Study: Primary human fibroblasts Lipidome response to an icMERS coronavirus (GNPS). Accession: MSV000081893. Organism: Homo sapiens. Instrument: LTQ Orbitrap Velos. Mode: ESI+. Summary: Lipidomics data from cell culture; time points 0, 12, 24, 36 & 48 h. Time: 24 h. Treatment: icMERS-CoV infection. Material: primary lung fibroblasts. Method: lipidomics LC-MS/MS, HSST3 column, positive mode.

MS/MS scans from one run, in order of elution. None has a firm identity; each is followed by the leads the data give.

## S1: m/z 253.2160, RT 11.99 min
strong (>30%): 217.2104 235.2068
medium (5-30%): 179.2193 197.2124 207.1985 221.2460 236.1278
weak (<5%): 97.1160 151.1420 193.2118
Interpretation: Ion formula probably C16H29O2+.

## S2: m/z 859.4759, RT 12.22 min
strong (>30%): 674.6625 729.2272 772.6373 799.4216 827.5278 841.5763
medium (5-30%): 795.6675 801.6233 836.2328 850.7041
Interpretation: Ion formula probably C42H71N2O16+. Another ion of the same compound would help confirm this. Much of the strong signal is not assigned to this ion.

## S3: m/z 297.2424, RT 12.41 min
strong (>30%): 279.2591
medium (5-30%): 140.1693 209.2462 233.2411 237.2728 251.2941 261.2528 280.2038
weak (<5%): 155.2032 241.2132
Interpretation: Composition C18H33O3+; not identified further. This scan alone may not settle the call. Much of the strong signal is not assigned to this ion.
